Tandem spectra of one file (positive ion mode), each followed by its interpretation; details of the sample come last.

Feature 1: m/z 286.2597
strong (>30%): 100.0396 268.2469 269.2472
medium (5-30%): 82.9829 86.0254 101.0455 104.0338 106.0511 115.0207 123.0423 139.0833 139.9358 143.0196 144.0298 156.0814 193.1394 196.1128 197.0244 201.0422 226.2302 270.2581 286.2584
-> Unassigned. Elutes at 5.0 min.

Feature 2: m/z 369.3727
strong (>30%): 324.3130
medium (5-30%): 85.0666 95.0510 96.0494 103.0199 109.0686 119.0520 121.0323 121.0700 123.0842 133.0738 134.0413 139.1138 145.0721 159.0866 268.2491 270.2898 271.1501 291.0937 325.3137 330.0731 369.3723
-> Ion formula probably C24H49O2+. Much of the strong signal is not assigned to this ion. Elutes at 6.2 min.

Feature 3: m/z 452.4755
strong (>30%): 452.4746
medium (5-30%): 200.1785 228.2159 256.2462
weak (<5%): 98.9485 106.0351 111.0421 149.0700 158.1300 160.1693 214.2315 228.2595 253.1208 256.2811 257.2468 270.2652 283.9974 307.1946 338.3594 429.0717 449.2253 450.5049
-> Small ions: 160.1693 C9H22NO+. Elutes at 7.0 min.

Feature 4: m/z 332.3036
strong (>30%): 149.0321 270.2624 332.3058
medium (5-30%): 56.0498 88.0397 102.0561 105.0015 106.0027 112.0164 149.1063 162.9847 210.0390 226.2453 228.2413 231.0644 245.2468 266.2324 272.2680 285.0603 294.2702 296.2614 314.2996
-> Small ions: 88.0397 C3H6NO2+, 56.0498 C3H6N+. Elutes at 4.9 min.

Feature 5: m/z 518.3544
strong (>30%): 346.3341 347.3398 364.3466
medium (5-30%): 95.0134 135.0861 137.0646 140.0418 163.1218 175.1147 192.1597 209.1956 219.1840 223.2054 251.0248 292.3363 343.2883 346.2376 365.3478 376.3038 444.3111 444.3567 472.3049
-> Neutral losses: C2H2O3 to 444.3567. Small ions: 95.0134 C5H3O2+. Elutes at 6.4 min.

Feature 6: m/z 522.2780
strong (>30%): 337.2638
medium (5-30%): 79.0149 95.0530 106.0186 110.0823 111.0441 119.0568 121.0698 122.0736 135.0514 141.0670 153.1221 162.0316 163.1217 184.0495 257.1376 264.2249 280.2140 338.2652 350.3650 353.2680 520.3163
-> Ion formula probably C24H45NO9P+. A better scan would help confirm this. Elutes at 5.3 min.

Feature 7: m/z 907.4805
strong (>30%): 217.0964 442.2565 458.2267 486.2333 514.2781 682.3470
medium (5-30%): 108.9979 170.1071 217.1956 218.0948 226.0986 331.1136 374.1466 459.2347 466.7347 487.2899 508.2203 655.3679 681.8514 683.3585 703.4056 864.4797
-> Neutral losses: HNCO to 864.4797. Elutes at 4.2 min.

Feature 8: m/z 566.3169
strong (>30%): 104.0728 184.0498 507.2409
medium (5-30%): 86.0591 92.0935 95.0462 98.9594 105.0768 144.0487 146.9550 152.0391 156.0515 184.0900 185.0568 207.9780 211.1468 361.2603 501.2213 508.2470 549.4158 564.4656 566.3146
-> Small ions: 86.0591 C4H8NO+. Elutes at 5.4 min.

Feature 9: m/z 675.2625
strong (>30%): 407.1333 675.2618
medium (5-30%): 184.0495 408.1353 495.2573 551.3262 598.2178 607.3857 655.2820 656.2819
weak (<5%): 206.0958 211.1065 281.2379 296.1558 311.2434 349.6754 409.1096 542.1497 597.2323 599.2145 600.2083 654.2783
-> Ion formula probably C32H44NaO14+. (p = 0.83). Elutes at 7.0 min.
Assigned peaks: 184.0495: C10H9NaO2+•; 409.1096: C17H22NaO10+; 675.2618: C32H44NaO14+ (precursor)

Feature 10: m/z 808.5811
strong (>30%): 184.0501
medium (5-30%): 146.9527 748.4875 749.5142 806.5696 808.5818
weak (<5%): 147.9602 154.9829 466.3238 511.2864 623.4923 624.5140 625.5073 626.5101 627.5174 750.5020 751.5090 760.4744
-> A weak lead: PC O-36:3;O, C44H84NO8P, [M+Na]+. (p = 0.58). Elutes at 6.2 min.
Assigned peaks: 749.5142: C41H75NaO8P+ (C3H9N lost); 750.5020: C40H74NNaO8P+ (C4H10 lost); 808.5818: C44H84NNaO8P+ (precursor)

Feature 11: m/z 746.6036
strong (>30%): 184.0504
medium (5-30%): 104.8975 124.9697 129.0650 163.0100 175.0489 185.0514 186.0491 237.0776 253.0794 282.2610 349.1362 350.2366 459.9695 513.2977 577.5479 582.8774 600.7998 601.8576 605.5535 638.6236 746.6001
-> Ion formula probably C42H85NO7P+. (p = 0.59). Elutes at 8.0 min.
Assigned peaks: 605.5535: C39H73O4+ (C3H12NO3P lost); 746.6001: C42H85NO7P+ (precursor)

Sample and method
Species: Homo sapiens
Acquired on: maXis
This injection: material: sputum; method: C18 reversed-phase, positive ESI, maXis qTOF
Study: Cross Sectional CF Sputum Samples
